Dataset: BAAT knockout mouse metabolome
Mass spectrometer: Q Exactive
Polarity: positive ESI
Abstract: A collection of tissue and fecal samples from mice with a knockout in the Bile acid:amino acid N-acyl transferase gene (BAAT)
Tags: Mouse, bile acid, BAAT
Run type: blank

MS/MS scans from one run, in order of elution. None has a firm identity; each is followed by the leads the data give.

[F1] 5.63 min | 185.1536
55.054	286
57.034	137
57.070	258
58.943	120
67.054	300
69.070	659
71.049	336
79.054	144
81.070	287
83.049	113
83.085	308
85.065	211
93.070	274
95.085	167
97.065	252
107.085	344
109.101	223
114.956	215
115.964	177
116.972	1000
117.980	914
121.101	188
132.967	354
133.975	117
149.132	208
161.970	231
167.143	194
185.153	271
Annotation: C11H21O2+; most likely C11H20O2 as [M+H]+. No structure assigned. Confidence 0.89.
Peaks: 55.054 = C4H7+; 57.034 = C3H5O+; 57.070 = C4H9+; 67.054 = C5H7+; 69.070 = C5H9+; 71.049 = C4H7O+; 79.054 = C6H7+; 81.070 = C6H9+; 83.049 = C5H7O+; 83.085 = C6H11+; 85.065 = C5H9O+; 93.070 = C7H9+ (loss of C4H12O2); 95.085 = C7H11+ (loss of C4H10O2); 97.065 = C6H9O+ (loss of C5H12O); 107.085 = C8H11+ (loss of C3H10O2); 109.101 = C8H13+ (loss of C3H8O2); 121.101 = C9H13+ (loss of C2H8O2); 149.132 = C11H17+ (loss of 2 H2O); 167.143 = C11H19O+ (loss of H2O); 185.153 = precursor

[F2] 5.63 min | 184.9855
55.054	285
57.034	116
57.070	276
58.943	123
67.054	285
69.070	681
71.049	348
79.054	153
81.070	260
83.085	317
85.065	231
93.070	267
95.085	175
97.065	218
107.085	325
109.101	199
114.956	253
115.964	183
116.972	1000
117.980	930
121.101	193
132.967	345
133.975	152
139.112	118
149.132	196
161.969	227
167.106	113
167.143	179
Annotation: Likely inorganic or metal-containing ion. A better scan would help confirm this. Confidence 0.78.

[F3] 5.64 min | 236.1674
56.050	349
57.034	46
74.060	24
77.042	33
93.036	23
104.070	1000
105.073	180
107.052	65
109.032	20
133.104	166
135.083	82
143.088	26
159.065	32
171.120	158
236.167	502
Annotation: Ranked ion formulas (unconfirmed): C11H26NO2S+ (97% of fragment height). If right, neutral C11H25NO2S, [M+H]+. If C11H26NO2S+: fragments: 171.120 C10H19S+, 135.083 C6H15OS+, 133.104 C7H17S+, 107.052 C4H11OS+, 104.070 C4H10NO2+, 57.034 C3H5O+, 56.050 C3H6N+. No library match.

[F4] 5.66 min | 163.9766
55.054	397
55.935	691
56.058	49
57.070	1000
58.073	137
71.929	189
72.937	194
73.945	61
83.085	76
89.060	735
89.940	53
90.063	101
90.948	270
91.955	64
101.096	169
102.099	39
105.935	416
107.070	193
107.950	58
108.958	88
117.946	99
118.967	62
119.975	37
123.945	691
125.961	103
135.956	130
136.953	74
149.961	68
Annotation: Likely iron adduct ion: FeC3H8O4+. Confidence 0.96.

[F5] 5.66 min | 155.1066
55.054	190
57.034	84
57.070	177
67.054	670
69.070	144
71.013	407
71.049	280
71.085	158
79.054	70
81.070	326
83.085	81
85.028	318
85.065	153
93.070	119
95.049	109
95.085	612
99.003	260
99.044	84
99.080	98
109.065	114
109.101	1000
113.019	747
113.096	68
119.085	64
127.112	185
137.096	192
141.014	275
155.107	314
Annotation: C9H15O2+; most likely C9H14O2 as [M+H]+. No structure assigned. Confidence 0.79.
Structure candidates for C9H14O2 [M+H]+, most likely first: 5-pent-1-enyloxolan-2-one, CCCC=CC1CCC(=O)O1 0.15; not listed 0.85
Peaks: 55.054 = C4H7+; 57.034 = C3H5O+ (loss of C6H10O); 57.070 = C4H9+ (loss of C5H6O2); 67.054 = C5H7+ (loss of C4H8O2); 69.070 = C5H9+ (loss of C4H6O2); 71.013 = C3H3O2+ (loss of C6H12); 71.049 = C4H7O+ (loss of C5H8O); 71.085 = C5H11+ (loss of C4H4O2); 79.054 = C6H7+ (loss of C3H8O2); 81.070 = C6H9+ (loss of C3H6O2); 83.085 = C6H11+ (loss of C3H4O2); 85.028 = C4H5O2+ (loss of C5H10); 85.065 = C5H9O+ (loss of C4H6O); 93.070 = C7H9+ (loss of C2H6O2); 95.049 = C6H7O+ (loss of C3H8O); 95.085 = C7H11+ (loss of C2H4O2); 99.044 = C5H7O2+ (loss of C4H8); 99.080 = C6H11O+ (loss of C3H4O); 109.065 = C7H9O+ (loss of C2H6O); 109.101 = C8H13+ (loss of CH2O2); 113.096 = C7H13O+ (loss of C2H2O); 119.085 = C9H11+ (loss of 2 H2O); 127.112 = C8H15O+ (loss of CO); 137.096 = C9H13O+ (loss of H2O); 155.107 = precursor

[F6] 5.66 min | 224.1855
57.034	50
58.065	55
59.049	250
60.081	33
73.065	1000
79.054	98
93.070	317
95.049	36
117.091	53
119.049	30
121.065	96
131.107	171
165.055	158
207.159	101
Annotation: Best ion formula, uncertain: C10H26NO4+. Confidence 0.65.
Peaks: 57.034 = C3H5O+; 59.049 = C3H7O+; 73.065 = C4H9O+; 79.054 = C6H7+; 93.070 = C7H9+; 117.091 = C6H13O2+; 131.107 = C7H15O2+ (loss of C3H11NO2); 207.159 = C10H23O4+ (loss of NH3)

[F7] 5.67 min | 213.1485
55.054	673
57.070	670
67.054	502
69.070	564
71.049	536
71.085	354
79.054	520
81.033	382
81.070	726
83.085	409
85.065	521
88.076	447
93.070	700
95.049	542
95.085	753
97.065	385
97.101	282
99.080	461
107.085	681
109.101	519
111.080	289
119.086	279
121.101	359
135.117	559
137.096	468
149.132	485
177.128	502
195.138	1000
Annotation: C12H21O3+; most likely C12H20O3 as [M+H]+. No structure assigned. Confidence 0.84.
Peaks: 55.054 = C4H7+; 57.070 = C4H9+; 67.054 = C5H7+; 69.070 = C5H9+; 71.049 = C4H7O+; 71.085 = C5H11+; 79.054 = C6H7+; 81.033 = C5H5O+; 81.070 = C6H9+; 83.085 = C6H11+; 85.065 = C5H9O+; 93.070 = C7H9+; 95.049 = C6H7O+; 95.085 = C7H11+; 97.065 = C6H9O+; 97.101 = C7H13+; 99.080 = C6H11O+; 107.085 = C8H11+; 109.101 = C8H13+; 111.080 = C7H11O+; 119.086 = C9H11+ (loss of C3H10O3); 121.101 = C9H13+ (loss of C3H8O3); 135.117 = C10H15+ (loss of C2H6O3); 137.096 = C9H13O+ (loss of C3H8O2); 149.132 = C11H17+ (loss of CH2O2 + H2O); 177.128 = C12H17O+ (loss of 2 H2O); 195.138 = C12H19O2+ (loss of H2O)

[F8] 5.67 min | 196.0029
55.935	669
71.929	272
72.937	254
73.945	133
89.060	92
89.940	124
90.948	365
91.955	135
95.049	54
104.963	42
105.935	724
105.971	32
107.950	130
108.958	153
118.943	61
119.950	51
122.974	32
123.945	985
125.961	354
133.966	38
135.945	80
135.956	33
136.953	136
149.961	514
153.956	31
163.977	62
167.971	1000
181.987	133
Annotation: Likely inorganic or metal-containing ion. Confidence 0.80.

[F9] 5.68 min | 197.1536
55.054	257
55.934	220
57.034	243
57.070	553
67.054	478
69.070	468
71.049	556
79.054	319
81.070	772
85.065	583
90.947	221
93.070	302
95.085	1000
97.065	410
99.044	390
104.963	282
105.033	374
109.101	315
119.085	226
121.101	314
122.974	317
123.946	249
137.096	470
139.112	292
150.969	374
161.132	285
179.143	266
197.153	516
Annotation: Mass differences fit H2O to 179.143, 2 H2O to 161.132. Fragments with one fitting formula: 139.112 C9H15O+, 137.096 C9H13O+, 121.101 C9H13+, 109.101 C8H13+, 99.044 C5H7O2+, 97.065 C6H9O+, 95.085 C7H11+, 93.070 C7H9+, 85.065 C5H9O+, 81.070 C6H9+, 79.054 C6H7+, 71.049 C4H7O+, 69.070 C5H9+, 67.054 C5H7+, 57.070 C4H9+, 57.034 C3H5O+, 55.054 C4H7+. Formula: undetermined. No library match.

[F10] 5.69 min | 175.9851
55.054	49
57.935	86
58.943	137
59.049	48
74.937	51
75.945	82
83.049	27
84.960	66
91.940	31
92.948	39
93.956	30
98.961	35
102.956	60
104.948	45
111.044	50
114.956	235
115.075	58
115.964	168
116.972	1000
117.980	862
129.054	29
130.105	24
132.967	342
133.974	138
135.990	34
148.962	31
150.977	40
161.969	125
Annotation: Likely inorganic or metal-containing ion. Confidence 0.80.

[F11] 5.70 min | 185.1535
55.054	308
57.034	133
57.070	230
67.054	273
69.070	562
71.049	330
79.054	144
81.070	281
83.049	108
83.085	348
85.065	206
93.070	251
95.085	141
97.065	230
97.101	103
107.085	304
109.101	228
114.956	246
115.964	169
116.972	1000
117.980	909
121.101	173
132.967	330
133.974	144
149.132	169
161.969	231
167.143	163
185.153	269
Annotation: C11H21O2+; most likely C11H20O2 as [M+H]+. No structure assigned. Confidence 0.93.
Peaks: 55.054 = C4H7+; 57.034 = C3H5O+; 57.070 = C4H9+; 67.054 = C5H7+; 69.070 = C5H9+; 71.049 = C4H7O+; 79.054 = C6H7+; 81.070 = C6H9+; 83.049 = C5H7O+; 83.085 = C6H11+; 85.065 = C5H9O+; 93.070 = C7H9+ (loss of C4H12O2); 95.085 = C7H11+ (loss of C4H10O2); 97.065 = C6H9O+ (loss of C5H12O); 97.101 = C7H13+ (loss of C4H8O2); 107.085 = C8H11+ (loss of C3H10O2); 109.101 = C8H13+ (loss of C3H8O2); 121.101 = C9H13+ (loss of C2H8O2); 149.132 = C11H17+ (loss of 2 H2O); 167.143 = C11H19O+ (loss of H2O); 185.153 = precursor

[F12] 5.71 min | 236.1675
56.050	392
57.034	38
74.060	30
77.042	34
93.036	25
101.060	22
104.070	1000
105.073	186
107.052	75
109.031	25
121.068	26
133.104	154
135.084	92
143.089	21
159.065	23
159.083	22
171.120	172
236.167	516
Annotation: Ranked ion formulas (unconfirmed): C11H26NO2S+ (95% of fragment height). If right, neutral C11H25NO2S, [M+H]+. If C11H26NO2S+: fragment formulas: 171.120 C10H19S+, 135.084 C6H15OS+, 133.104 C7H17S+, 107.052 C4H11OS+, 104.070 C4H10NO2+, 56.050 C3H6N+. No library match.

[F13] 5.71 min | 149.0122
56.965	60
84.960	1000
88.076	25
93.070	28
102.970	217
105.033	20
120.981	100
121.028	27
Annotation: Likely calcium adduct ion: CaC3H9O4+. Confidence 0.72.

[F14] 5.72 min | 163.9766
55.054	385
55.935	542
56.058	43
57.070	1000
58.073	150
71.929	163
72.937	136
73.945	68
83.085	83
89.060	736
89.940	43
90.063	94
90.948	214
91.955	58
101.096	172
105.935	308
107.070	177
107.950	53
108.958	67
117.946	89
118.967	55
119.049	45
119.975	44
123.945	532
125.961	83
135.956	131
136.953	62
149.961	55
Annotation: Likely iron adduct ion: FeC3H8O4+. Confidence 0.96.

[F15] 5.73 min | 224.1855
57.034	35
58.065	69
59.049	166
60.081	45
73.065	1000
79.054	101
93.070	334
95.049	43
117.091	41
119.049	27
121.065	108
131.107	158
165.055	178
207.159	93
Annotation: Best ion formula, uncertain: C10H26NO4+. Confidence 0.65.
Peaks: 59.049 = C3H7O+; 73.065 = C4H9O+; 79.054 = C6H7+; 93.070 = C7H9+; 95.049 = C6H7O+; 117.091 = C6H13O2+; 131.107 = C7H15O2+ (loss of C3H11NO2); 207.159 = C10H23O4+ (loss of NH3)

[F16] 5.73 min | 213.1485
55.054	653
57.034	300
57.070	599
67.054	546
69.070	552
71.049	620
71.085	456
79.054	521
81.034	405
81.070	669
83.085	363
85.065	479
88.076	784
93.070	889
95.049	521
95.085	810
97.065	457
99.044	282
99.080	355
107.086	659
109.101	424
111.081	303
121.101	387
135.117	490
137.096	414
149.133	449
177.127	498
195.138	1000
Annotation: C12H21O3+; most likely C12H20O3 as [M+H]+. No structure assigned. Confidence 0.84.
Peaks: 55.054 = C4H7+; 57.034 = C3H5O+; 57.070 = C4H9+; 67.054 = C5H7+; 69.070 = C5H9+; 71.049 = C4H7O+; 71.085 = C5H11+; 79.054 = C6H7+; 81.034 = C5H5O+; 81.070 = C6H9+; 83.085 = C6H11+; 85.065 = C5H9O+; 93.070 = C7H9+; 95.049 = C6H7O+; 95.085 = C7H11+; 97.065 = C6H9O+; 99.044 = C5H7O2+; 99.080 = C6H11O+; 107.086 = C8H11+; 109.101 = C8H13+; 111.081 = C7H11O+; 121.101 = C9H13+ (loss of C3H8O3); 135.117 = C10H15+ (loss of C2H6O3); 137.096 = C9H13O+ (loss of C3H8O2); 149.133 = C11H17+ (loss of CH2O2 + H2O); 177.127 = C12H17O+ (loss of 2 H2O); 195.138 = C12H19O2+ (loss of H2O)

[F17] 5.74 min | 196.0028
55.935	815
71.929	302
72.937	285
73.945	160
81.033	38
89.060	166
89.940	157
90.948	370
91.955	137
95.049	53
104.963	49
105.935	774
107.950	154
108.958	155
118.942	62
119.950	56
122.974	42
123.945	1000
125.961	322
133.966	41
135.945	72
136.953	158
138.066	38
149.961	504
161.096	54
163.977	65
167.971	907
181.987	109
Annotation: Likely inorganic or metal-containing ion. Confidence 0.80.

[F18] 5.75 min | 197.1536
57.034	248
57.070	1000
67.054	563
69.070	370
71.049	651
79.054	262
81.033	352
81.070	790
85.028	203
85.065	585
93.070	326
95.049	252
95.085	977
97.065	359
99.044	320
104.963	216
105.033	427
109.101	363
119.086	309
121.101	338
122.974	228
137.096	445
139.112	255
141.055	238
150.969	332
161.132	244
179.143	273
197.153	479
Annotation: Mass differences fit H2O to 179.143, 2 H2O to 161.132. Fragments with one fitting formula: 139.112 C9H15O+, 137.096 C9H13O+, 121.101 C9H13+, 109.101 C8H13+, 99.044 C5H7O2+, 97.065 C6H9O+, 95.085 C7H11+, 95.049 C6H7O+, 93.070 C7H9+, 85.065 C5H9O+, 85.028 C4H5O2+, 81.070 C6H9+, 81.033 C5H5O+, 79.054 C6H7+, 71.049 C4H7O+, 69.070 C5H9+, 67.054 C5H7+, 57.070 C4H9+, 57.034 C3H5O+. Formula: undetermined. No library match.

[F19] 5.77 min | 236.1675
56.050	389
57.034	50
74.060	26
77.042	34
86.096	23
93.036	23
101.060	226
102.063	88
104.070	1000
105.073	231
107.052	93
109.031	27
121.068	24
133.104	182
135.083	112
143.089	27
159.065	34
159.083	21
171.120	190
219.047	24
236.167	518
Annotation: Ranked ion formulas (unconfirmed): C11H26NO2S+ (90% of fragment height). If right, neutral C11H25NO2S, [M+H]+. If C11H26NO2S+: main product ions: 171.120 C10H19S+, 135.083 C6H15OS+, 133.104 C7H17S+, 107.052 C4H11OS+, 104.070 C4H10NO2+, 101.060 C5H9O2+, 57.034 C3H5O+, 56.050 C3H6N+. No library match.
